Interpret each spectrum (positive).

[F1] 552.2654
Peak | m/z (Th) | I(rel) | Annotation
1 | 87.044 | 35 | C4H7O2+
2 | 105.055 | 7 | C4H9O3+
3 | 121.065 | 12 | C8H9O+
4 | 138.995 | 7 | 
5 | 155.071 | 100 | C8H11O3+
6 | 173.081 | 22 | C8H13O4+
7 | 191.092 | 11 | C8H15O5+
8 | 241.107 | 12 | C12H17O5+
9 | 259.118 | 26 | C12H19O6+
10 | 277.129 | 8 | C12H21O7+
11 | 316.111 | 6 | 
12 | 345.156 | 10 | C16H25O8+
13 | 363.166 | 6 | C16H27O9+ loss of C8H15NO4
Likely CC(O)CC(=O)OC(C)CC(=O)OC(C)CC(=O)OC(C)CC(=O)OC(C)CC(=O)OC(C)CC(=O)O (C24H38O13, [M+NH4]+). Class: Carboxylic acids and derivatives. Confidence 0.74. Elutes at 485 s.
Structure candidates for C24H38O13 [M+NH4]+, most likely first: CC(O)CC(=O)OC(C)CC(=O)OC(C)CC(=O)OC(C)CC(=O)OC(C)CC(=O)OC(C)CC(=O)O: 74%; other: 26%

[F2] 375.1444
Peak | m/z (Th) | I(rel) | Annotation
1 | 99.044 | 4 | C5H7O2+
2 | 227.071 | 56 | C14H11O3+ loss of C6H12O4
3 | 265.086 | 4 | C17H13O3+ loss of C3H10O4
4 | 269.081 | 100 | C16H13O4+ loss of C4H10O3
5 | 311.092 | 12 | C18H15O5+ loss of C2H8O2
C20H23O7+; most likely C20H22O7 as [M+H]+. No structure assigned. Confidence 0.82. Elutes at 504 s.

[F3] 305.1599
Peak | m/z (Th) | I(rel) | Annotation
1 | 129.018 | 100 | C5H5O4+ loss of C9H20O3
2 | 139.003 | 9 | 
3 | 157.013 | 20 | C6H5O5+ loss of C8H20O2
4 | 185.081 | 37 | C9H13O4+ loss of C5H12O3
[M+H]+ of C14H24O7; a weak lead is 1,3-Dibutyl citrate, CCCCOC(=O)CC(O)(CC(=O)OCCCC)C(=O)O or something close to it. Class: Carboxylic acids and derivatives. Confidence 0.51. Elutes at 513 s.

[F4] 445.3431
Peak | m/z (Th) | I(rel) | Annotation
1 | 81.070 | 6 | C6H9+
2 | 95.086 | 5 | C7H11+
3 | 107.086 | 6 | C8H11+
4 | 109.101 | 5 | C8H13+
5 | 117.055 | 14 | C5H9O3+
6 | 119.086 | 4 | C9H11+
7 | 121.101 | 5 | C9H13+
8 | 125.096 | 8 | C8H13O+
9 | 135.080 | 4 | C9H11O+
10 | 135.117 | 4 | C10H15+
11 | 145.101 | 11 | C11H13+
12 | 147.117 | 8 | C11H15+
13 | 149.133 | 7 | C11H17+
14 | 159.117 | 6 | C12H15+
15 | 161.133 | 5 | C12H17+
16 | 163.148 | 5 | C12H19+
17 | 199.148 | 7 | C15H19+
18 | 201.164 | 5 | C15H21+
19 | 213.164 | 6 | C16H21+
20 | 215.180 | 10 | C16H23+
21 | 227.143 | 14 | C16H19O+
22 | 241.159 | 5 | C17H21O+
23 | 245.154 | 15 | C16H21O2+
24 | 309.258 | 49 | C23H33+ loss of C4H12N2O3
25 | 319.242 | 8 | C24H31+ loss of C3H14N2O3
26 | 337.253 | 36 | C24H33O+ loss of C3H12N2O2
27 | 350.205 | 5 | 
28 | 355.264 | 50 | C24H35O2+ loss of C3H10N2O
29 | 369.279 | 20 | C25H37O2+ loss of C2H8N2O
30 | 372.290 | 33 | C24H38NO2+ loss of C3H7NO
31 | 404.316 | 100 | C25H42NO3+ loss of C2H3N
32 | 410.225 | 7 | 
Ion formula probably C27H45N2O3+. Confidence 0.78. Elutes at 528 s.

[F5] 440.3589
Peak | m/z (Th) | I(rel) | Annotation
1 | 81.070 | 12 | C6H9+
2 | 83.086 | 24 | C6H11+
3 | 87.044 | 7 | C4H7O2+
4 | 89.060 | 100 | C4H9O2+
5 | 93.070 | 6 | C7H9+
6 | 95.086 | 14 | C7H11+
7 | 97.065 | 6 | C6H9O+
8 | 97.101 | 32 | C7H13+
9 | 101.060 | 16 | C5H9O2+
10 | 105.070 | 6 | C8H9+
11 | 107.071 | 6 | C4H11O3+
12 | 107.086 | 10 | C8H11+
13 | 109.065 | 7 | C7H9O+
14 | 109.101 | 14 | C8H13+
15 | 111.117 | 19 | C8H15+
16 | 115.076 | 10 | C6H11O2+
17 | 117.055 | 23 | C5H9O3+
18 | 119.086 | 7 | C9H11+
19 | 121.101 | 7 | C9H13+
20 | 125.096 | 8 | C8H13O+
21 | 129.091 | 34 | C7H13O2+
22 | 133.086 | 67 | C6H13O3+
23 | 135.117 | 8 | C10H15+
24 | 145.086 | 27 | C7H13O3+
25 | 147.117 | 6 | C11H15+
26 | 151.097 | 9 | C6H15O4+
27 | 153.128 | 7 | C10H17O+
28 | 157.122 | 6 | C9H17O2+
29 | 159.117 | 5 | C12H15+
30 | 171.138 | 8 | C10H19O2+
31 | 177.112 | 13 | C8H17O4+
32 | 195.122 | 6 | C8H19O5+
33 | 197.154 | 7 | C12H21O2+
34 | 239.149 | 33 | C10H23O6+
35 | 405.321 | 24 | C22H45O6+ loss of H2O + NH3
36 | 423.334 | 14 | 
C22H50NO7+; most likely C22H46O7 as [M+NH4]+. No structure assigned. Confidence 0.95. Elutes at 541 s.
Structure candidates for C22H46O7 [M+NH4]+, most likely first: CCCCCCCCCCC(O)COCCOCCOCCOCCOCCO: 30%; OCCCCCCCCCCCCOCCOCCOCCOCCOCCO: 9%; other: 61%

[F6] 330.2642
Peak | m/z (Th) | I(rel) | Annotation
1 | 95.086 | 4 | C7H11+
2 | 98.984 | 96 | 
3 | 109.101 | 4 | C8H13+
4 | 116.071 | 79 | C5H10NO2+
5 | 174.992 | 6 | 
6 | 256.214 | 7 | 
7 | 270.243 | 100 | C16H32NO2+ loss of C2H4O2
8 | 330.265 | 89 | C18H36NO4+ (precursor)
C18H36NO4+; most likely C18H35NO4 as [M+H]+. No structure assigned. Confidence 0.82. Elutes at 557 s.
Structure candidates for C18H35NO4 [M+H]+, most likely first: CCCCCCCCCCCCNC(C(=O)O)C(C)OC(C)=O: 14%; other: 86%

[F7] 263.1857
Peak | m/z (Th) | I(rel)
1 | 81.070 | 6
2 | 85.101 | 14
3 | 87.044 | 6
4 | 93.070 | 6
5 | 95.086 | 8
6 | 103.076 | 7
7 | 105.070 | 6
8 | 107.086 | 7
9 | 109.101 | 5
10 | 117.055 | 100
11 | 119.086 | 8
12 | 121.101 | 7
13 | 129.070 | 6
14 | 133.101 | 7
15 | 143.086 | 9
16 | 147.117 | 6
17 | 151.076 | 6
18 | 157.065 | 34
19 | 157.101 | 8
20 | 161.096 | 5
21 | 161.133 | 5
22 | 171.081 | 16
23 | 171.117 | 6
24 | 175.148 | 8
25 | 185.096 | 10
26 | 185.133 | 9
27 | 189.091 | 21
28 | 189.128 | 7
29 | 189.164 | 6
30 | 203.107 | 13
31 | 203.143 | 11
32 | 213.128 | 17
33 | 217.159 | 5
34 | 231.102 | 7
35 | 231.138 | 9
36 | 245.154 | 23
Ion formula C13H27O5+; adduct and structure open. Another ion of the same compound would help confirm this. Some main peaks are unassigned, so the spectrum may be mixed. Elutes at 565 s.

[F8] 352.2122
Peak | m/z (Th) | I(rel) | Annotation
1 | 100.074 | 17 | 
2 | 103.074 | 7 | 
3 | 119.084 | 4 | 
4 | 133.101 | 5 | C10H13+
5 | 136.076 | 5 | C8H10NO+
6 | 161.096 | 13 | C11H13O+ loss of C8H17NO4
7 | 178.087 | 5 | C10H12NO2+ loss of C9H18O3
8 | 189.091 | 15 | C12H13O2+ loss of C7H17NO3
9 | 204.102 | 4 | C12H14NO2+ loss of C7H16O3
10 | 232.170 | 4 | C15H22NO+ loss of C4H8O4
11 | 250.144 | 6 | C14H20NO3+ loss of C5H10O2
12 | 260.165 | 100 | C16H22NO2+ loss of C3H8O3
13 | 270.149 | 6 | C17H20NO2+ loss of C2H10O3
14 | 276.160 | 12 | C16H22NO3+ loss of C3H8O2
15 | 288.160 | 42 | C17H22NO3+ loss of C2H8O2
16 | 292.191 | 42 | C17H26NO3+ loss of C2H4O2
17 | 320.186 | 76 | C18H26NO4+ loss of CH4O
18 | 352.214 | 13 | C19H30NO5+ (precursor)
C19H30NO5+; most likely C19H29NO5 as [M+H]+. No structure assigned. Confidence 0.88. Elutes at 566 s.

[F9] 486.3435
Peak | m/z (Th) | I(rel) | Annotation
1 | 81.070 | 7 | C6H9+
2 | 93.070 | 4 | C7H9+
3 | 95.086 | 6 | C7H11+
4 | 107.086 | 4 | C8H11+
5 | 115.076 | 45 | C6H11O2+
6 | 119.086 | 4 | C9H11+
7 | 121.101 | 4 | C9H13+
8 | 142.086 | 22 | C7H12NO2+
9 | 147.117 | 4 | C11H15+
10 | 174.113 | 100 | C8H16NO3+
11 | 232.155 | 4 | C11H22NO4+
12 | 272.186 | 37 | C14H26NO4+
13 | 400.270 | 19 | C21H38NO6+ loss of C5H10O
Ion formula probably C26H48NO7+. Confidence 0.61. Elutes at 574 s.

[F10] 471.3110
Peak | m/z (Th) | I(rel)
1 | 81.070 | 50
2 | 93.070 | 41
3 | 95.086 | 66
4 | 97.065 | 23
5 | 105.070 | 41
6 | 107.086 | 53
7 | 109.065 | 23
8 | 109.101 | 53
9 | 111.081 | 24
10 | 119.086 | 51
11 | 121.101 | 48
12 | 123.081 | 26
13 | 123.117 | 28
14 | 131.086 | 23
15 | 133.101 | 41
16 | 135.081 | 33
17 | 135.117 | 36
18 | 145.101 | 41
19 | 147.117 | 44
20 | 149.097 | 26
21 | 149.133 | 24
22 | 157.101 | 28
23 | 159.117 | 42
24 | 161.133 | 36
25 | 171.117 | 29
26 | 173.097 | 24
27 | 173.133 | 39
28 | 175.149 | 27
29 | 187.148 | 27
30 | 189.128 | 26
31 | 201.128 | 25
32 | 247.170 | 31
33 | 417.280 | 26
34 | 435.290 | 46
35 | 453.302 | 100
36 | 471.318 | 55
Losses from the precursor: 2 H2O to 435.290, 3 H2O to 417.280. Fragments with one fitting formula: 173.133 C13H17+, 171.117 C13H15+, 161.133 C12H17+, 159.117 C12H15+, 157.101 C12H13+, 149.133 C11H17+, 149.097 C10H13O+, 147.117 C11H15+, 145.101 C11H13+, 135.117 C10H15+, 135.081 C9H11O+, 133.101 C10H13+, 131.086 C10H11+, 123.117 C9H15+, 123.081 C8H11O+, 121.101 C9H13+, 119.086 C9H11+, 111.081 C7H11O+, 109.101 C8H13+, 109.065 C7H9O+, 107.086 C8H11+, 105.070 C8H9+, 97.065 C6H9O+, 95.086 C7H11+, 93.070 C7H9+, 81.070 C6H9+. Formula: undetermined. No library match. Elutes at 577 s.

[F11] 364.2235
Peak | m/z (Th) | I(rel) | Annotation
1 | 79.055 | 9 | C6H7+
2 | 81.070 | 8 | C6H9+
3 | 93.070 | 11 | C7H9+
4 | 95.086 | 12 | C7H11+
5 | 101.060 | 7 | C5H9O2+
6 | 105.070 | 7 | C8H9+
7 | 107.086 | 40 | C8H11+
8 | 109.101 | 5 | C8H13+
9 | 117.055 | 6 | C5H9O3+
10 | 119.086 | 6 | C9H11+
11 | 120.056 | 7 | C6H6N3+
12 | 121.101 | 42 | C9H13+
13 | 123.081 | 5 | C8H11O+
14 | 130.065 | 6 | C9H8N+
15 | 131.086 | 26 | C10H11+
16 | 149.096 | 100 | C10H13O+
17 | 150.055 | 9 | C8H8NO2+
18 | 151.097 | 6 | C6H15O4+
19 | 181.123 | 14 | C11H17O2+ loss of C8H13N3O2
20 | 213.149 | 49 | C12H21O3+ loss of C7H9N3O
21 | 214.123 | 9 | C14H16NO+ loss of C5H14N2O3
22 | 246.149 | 10 | C15H20NO2+ loss of C4H10N2O2
23 | 332.197 | 59 | C18H26N3O3+ loss of CH4O
C19H30N3O4+; most likely C19H29N3O4 as [M+H]+. No structure assigned. Confidence 0.77. Elutes at 579 s.

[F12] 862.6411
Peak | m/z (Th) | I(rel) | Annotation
1 | 81.070 | 9 | C6H9+
2 | 84.081 | 13 | C5H10N+
3 | 93.070 | 14 | C7H9+
4 | 95.086 | 16 | C7H11+
5 | 109.101 | 14 | C8H13+
6 | 115.076 | 12 | C6H11O2+
7 | 121.102 | 8 | C9H13+
8 | 131.071 | 8 | C6H11O3+
9 | 133.102 | 8 | C10H13+
10 | 135.117 | 8 | C10H15+
11 | 142.117 | 7 | 
12 | 145.102 | 14 | C11H13+
13 | 147.117 | 7 | C11H15+
14 | 161.133 | 7 | C12H17+
15 | 175.113 | 8 | 
16 | 187.075 | 6 | C12H11O2+
17 | 199.148 | 6 | C15H19+
18 | 337.254 | 11 | C24H33O+
19 | 369.279 | 100 | C25H37O2+
20 | 387.290 | 66 | C25H39O3+
21 | 405.298 | 8 | 
22 | 440.339 | 11 | C25H46NO5+
23 | 471.419 | 7 | C32H55O2+
24 | 551.850 | 7 | 
25 | 589.897 | 7 | 
26 | 628.988 | 6 | 
[2M+NH4]+ of C25H42O5; a weak lead is Cholic Acid, Methyl Ester, COC(=O)CCC(C)C1CCC2C3C(O)CC4CC(O)CCC4(C)C3CC(O)C12C or something close to it. Class: Steroids and steroid derivatives. Another ion of the same compound would help confirm this. Confidence 0.68. Elutes at 595 s.

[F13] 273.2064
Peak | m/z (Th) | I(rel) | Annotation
1 | 79.054 | 10 | C6H7+ loss of C9H22O4
2 | 81.070 | 66 | C6H9+ loss of C9H20O4
3 | 83.086 | 9 | C6H11+ loss of C9H18O4
4 | 85.065 | 8 | C5H9O+ loss of C10H20O3
5 | 93.070 | 21 | C7H9+ loss of C8H20O4
6 | 95.086 | 99 | C7H11+ loss of C8H18O4
7 | 97.101 | 8 | C7H13+ loss of C8H16O4
8 | 105.070 | 15 | C8H9+ loss of C7H20O4
9 | 107.086 | 47 | C8H11+ loss of C7H18O4
10 | 109.065 | 8 | C7H9O+ loss of C8H20O3
11 | 109.101 | 89 | C8H13+ loss of C7H16O4
12 | 111.081 | 11 | C7H11O+ loss of C8H18O3
13 | 119.086 | 11 | C9H11+ loss of C6H18O4
14 | 121.101 | 24 | C9H13+ loss of C6H16O4
15 | 123.080 | 9 | C8H11O+ loss of C7H18O3
16 | 123.117 | 10 | C9H15+ loss of C6H14O4
17 | 127.075 | 11 | C7H11O2+ loss of C8H18O2
18 | 131.086 | 21 | C10H11+ loss of C5H18O4
19 | 135.117 | 8 | C10H15+ loss of C5H14O4
20 | 141.091 | 9 | C8H13O2+ loss of C7H16O2
21 | 145.101 | 28 | C11H13+ loss of C4H16O4
22 | 147.117 | 12 | C11H15+ loss of C4H14O4
23 | 149.096 | 10 | C10H13O+ loss of C5H16O3
24 | 159.117 | 13 | C12H15+ loss of C3H14O4
25 | 161.133 | 18 | C12H17+ loss of C3H12O4
26 | 163.148 | 47 | C12H19+ loss of C3H10O4
27 | 167.107 | 8 | 
28 | 177.164 | 30 | C13H21+ loss of C2H8O4
29 | 187.148 | 100 | C14H19+ loss of CH10O4
30 | 195.174 | 10 | C13H23O+ loss of C2H6O3
31 | 205.159 | 56 | C14H21O+ loss of CH8O3
32 | 213.128 | 9 | 
33 | 223.170 | 54 | C14H23O2+ loss of CH6O2
34 | 237.185 | 10 | C15H25O2+ loss of 2 H2O
35 | 255.138 | 7 | 
36 | 273.207 | 29 | C15H29O4+ (precursor)
Tentatively the lipid FA 14:1;O2 methyl ester (C15H28O4, [M+H]+). Confidence 0.54. Elutes at 605 s.

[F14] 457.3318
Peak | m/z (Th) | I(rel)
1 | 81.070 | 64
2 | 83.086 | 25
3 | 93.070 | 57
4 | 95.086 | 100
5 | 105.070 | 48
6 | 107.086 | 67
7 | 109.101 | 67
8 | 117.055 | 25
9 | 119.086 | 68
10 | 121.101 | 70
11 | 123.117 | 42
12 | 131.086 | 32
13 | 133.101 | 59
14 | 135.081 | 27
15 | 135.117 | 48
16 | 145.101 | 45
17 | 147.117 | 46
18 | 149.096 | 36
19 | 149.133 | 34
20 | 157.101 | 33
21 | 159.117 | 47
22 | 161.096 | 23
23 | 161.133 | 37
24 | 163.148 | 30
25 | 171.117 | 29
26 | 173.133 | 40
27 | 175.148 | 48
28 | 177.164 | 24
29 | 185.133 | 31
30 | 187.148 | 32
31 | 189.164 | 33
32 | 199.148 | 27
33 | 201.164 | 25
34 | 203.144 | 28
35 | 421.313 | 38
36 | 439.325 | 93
Fragments with one fitting formula: 173.133 C13H17+, 171.117 C13H15+, 163.148 C12H19+, 161.133 C12H17+, 159.117 C12H15+, 157.101 C12H13+, 149.133 C11H17+, 149.096 C10H13O+, 147.117 C11H15+, 145.101 C11H13+, 135.117 C10H15+, 135.081 C9H11O+, 133.101 C10H13+, 131.086 C10H11+, 123.117 C9H15+, 121.101 C9H13+, 119.086 C9H11+, 117.055 C5H9O3+, 109.101 C8H13+, 107.086 C8H11+, 105.070 C8H9+, 95.086 C7H11+, 93.070 C7H9+, 83.086 C6H11+, 81.070 C6H9+. Formula: undetermined. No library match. Elutes at 613 s.

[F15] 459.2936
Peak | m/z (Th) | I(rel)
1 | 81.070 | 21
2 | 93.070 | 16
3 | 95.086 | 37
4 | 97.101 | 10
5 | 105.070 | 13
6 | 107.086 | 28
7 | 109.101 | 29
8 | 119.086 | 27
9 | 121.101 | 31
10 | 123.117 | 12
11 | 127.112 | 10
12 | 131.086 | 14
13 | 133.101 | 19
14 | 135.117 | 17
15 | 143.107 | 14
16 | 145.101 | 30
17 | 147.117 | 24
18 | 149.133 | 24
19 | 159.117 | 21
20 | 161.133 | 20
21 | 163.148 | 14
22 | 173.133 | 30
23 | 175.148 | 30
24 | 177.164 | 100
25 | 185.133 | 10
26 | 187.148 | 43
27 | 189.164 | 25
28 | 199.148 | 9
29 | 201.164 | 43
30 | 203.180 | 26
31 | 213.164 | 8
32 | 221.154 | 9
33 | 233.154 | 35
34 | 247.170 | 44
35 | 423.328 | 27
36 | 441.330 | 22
Fragments with one fitting formula: 173.133 C13H17+, 163.148 C12H19+, 161.133 C12H17+, 159.117 C12H15+, 149.133 C11H17+, 147.117 C11H15+, 145.101 C11H13+, 143.107 C8H15O2+, 135.117 C10H15+, 133.101 C10H13+, 131.086 C10H11+, 127.112 C8H15O+, 123.117 C9H15+, 121.101 C9H13+, 119.086 C9H11+, 109.101 C8H13+, 107.086 C8H11+, 105.070 C8H9+, 97.101 C7H13+, 95.086 C7H11+, 93.070 C7H9+, 81.070 C6H9+. Tentative formulas, best first: C28H43O3S+ (score 0.19, explains 91%). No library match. Elutes at 630 s.

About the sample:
Source given for the study: environmental samples
Mass spectrometer: Q Exactive
Study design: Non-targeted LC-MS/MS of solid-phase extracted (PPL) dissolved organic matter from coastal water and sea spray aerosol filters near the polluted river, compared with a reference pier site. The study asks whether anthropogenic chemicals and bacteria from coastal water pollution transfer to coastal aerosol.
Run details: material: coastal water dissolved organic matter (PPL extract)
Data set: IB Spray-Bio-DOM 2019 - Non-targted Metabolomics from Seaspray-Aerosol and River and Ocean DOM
